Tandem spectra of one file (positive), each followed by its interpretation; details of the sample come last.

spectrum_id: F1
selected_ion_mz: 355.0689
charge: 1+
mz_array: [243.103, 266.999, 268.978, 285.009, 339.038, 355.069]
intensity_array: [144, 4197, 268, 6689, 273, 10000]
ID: Likely siloxane background ion. It comes off at 7.9 min.

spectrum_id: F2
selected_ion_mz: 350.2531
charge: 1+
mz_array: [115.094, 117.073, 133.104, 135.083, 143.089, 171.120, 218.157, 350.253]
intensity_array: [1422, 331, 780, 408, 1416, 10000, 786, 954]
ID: Tentative formulas, best first: C21H36NOS+ 0.53. If right, neutral C21H35NOS, [M+H]+. Under C21H36NOS+: peaks explained: 218.157 C11H24NOS+, 171.120 C10H19S+, 143.089 C8H15S+, 135.083 C6H15OS+, 133.104 C7H17S+. It comes off at 8.3 min.

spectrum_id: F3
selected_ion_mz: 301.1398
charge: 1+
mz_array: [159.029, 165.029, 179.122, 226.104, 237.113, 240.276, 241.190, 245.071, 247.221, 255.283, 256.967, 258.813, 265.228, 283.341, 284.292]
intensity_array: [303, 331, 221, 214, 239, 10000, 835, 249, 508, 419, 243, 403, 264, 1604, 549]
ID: Ion formula C16H22NaO4+; adduct and structure open. This ion alone may not settle the call. It comes off at 8.2 min.

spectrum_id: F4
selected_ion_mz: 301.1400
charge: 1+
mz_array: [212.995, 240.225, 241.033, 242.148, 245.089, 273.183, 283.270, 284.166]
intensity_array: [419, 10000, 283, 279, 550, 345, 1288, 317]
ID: Ion formula C16H22NaO4+; adduct and structure open. This ion alone may not settle the call. It comes off at 8.8 min.

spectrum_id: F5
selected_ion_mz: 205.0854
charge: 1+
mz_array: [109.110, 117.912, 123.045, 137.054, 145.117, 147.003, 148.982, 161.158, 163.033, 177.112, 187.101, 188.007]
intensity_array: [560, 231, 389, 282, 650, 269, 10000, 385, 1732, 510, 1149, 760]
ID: Best ion formula, uncertain: C12H13O3+. This scan alone may not settle the call. Much of the strong signal is not assigned to this ion. It comes off at 7.7 min.

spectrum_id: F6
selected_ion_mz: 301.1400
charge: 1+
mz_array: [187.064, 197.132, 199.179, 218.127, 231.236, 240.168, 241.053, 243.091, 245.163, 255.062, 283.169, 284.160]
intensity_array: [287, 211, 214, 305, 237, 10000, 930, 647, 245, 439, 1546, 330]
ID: Ion formula C16H22NaO4+; adduct and structure open. This ion alone may not settle the call. It comes off at 8.4 min.

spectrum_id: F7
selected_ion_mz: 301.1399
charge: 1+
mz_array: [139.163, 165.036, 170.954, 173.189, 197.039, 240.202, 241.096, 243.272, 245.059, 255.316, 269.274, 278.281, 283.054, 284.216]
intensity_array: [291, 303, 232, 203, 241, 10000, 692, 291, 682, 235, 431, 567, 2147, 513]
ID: Ion formula C16H22NaO4+; adduct and structure open. This ion alone may not settle the call. It comes off at 8.6 min.

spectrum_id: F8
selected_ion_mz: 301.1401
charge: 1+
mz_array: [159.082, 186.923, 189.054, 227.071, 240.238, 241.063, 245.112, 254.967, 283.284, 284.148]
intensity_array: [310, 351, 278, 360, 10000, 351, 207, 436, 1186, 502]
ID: Best ion formula, uncertain: C16H22NaO4+. This ion alone may not settle the call. It comes off at 7.7 min.

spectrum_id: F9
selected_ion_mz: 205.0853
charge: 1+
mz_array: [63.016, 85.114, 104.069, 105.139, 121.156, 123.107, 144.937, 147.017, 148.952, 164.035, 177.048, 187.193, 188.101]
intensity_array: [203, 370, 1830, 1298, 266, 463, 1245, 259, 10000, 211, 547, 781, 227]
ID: Best ion formula, uncertain: C12H13O3+. This scan alone may not settle the call. Much of the strong signal is not assigned to this ion. It comes off at 8.3 min.

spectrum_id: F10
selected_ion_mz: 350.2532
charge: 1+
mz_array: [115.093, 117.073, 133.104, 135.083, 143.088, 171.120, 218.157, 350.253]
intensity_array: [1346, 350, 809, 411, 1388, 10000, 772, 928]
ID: Tentative formulas, best first: C21H36NOS+ 0.16. It comes off at 7.9 min.

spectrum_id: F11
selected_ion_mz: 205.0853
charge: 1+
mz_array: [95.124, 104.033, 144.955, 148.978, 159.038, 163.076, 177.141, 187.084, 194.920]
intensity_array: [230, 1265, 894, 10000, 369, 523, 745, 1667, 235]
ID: Best ion formula, uncertain: C12H13O3+. This scan alone may not settle the call. Much of the strong signal is not assigned to this ion. It comes off at 8.0 min.

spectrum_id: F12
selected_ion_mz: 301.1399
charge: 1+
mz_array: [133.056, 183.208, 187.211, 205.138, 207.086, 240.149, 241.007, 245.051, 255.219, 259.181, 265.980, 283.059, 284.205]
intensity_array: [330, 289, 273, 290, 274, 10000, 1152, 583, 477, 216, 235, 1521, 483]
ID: C16H22NaO4+; most likely C16H22O4 as [M+Na]+. No structure assigned. Class: Benzene and substituted derivatives. This ion alone may not settle the call. It comes off at 7.6 min.

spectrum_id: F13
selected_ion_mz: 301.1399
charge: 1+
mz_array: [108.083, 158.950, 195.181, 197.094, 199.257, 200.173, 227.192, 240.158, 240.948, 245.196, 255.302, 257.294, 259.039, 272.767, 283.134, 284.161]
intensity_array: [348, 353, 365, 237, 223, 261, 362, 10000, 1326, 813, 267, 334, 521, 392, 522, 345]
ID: Ion formula C16H22NaO4+; adduct and structure open. This ion alone may not settle the call. It comes off at 8.1 min.

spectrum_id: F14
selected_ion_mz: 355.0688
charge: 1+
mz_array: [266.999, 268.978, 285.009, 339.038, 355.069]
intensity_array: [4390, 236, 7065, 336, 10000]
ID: Likely siloxane background ion. It comes off at 8.6 min.

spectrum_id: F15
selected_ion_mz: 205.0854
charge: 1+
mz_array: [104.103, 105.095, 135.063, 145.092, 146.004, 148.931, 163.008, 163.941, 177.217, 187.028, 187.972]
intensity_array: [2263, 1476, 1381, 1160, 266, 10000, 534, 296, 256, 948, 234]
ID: Best ion formula, uncertain: C12H13O3+. This scan alone may not settle the call. Much of the strong signal is not assigned to this ion. It comes off at 8.2 min.

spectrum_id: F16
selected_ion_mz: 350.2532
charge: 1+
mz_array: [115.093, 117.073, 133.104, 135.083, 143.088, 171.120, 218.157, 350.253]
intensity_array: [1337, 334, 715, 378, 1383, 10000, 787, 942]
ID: Tentative formulas, best first: C21H36NOS+ 0.16. It comes off at 7.8 min.

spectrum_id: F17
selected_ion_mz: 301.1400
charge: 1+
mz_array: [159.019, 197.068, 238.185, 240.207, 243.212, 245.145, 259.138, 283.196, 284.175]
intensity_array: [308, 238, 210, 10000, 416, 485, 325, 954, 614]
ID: Best ion formula, uncertain: C16H22NaO4+. This ion alone may not settle the call. It comes off at 7.9 min.

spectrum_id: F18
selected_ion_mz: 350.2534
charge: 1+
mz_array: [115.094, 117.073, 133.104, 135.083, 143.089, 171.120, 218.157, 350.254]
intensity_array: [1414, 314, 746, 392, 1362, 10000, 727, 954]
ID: Tentative formulas, best first: C21H36NOS+ 0.52. If right, neutral C21H35NOS, [M+H]+. Under C21H36NOS+: main product ions: 218.157 C11H24NOS+, 171.120 C10H19S+, 143.089 C8H15S+, 133.104 C7H17S+. It comes off at 8.4 min.

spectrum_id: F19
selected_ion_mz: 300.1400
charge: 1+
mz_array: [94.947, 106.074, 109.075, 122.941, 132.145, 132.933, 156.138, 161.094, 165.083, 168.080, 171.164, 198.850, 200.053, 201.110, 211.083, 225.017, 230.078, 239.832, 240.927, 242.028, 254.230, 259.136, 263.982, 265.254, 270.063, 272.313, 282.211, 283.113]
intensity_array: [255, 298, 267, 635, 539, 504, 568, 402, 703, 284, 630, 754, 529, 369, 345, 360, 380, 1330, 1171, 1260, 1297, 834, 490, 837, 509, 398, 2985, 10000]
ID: Losses from the precursor: NH3 to 283.113. Tentative formulas, best first: C13H22N3O3S+ 0.15. It comes off at 7.9 min.

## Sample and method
Mass spectrometer: LTQ Velos ETD
Run type: blank
Method: lipidomics LC-MS/MS positive mode
Project: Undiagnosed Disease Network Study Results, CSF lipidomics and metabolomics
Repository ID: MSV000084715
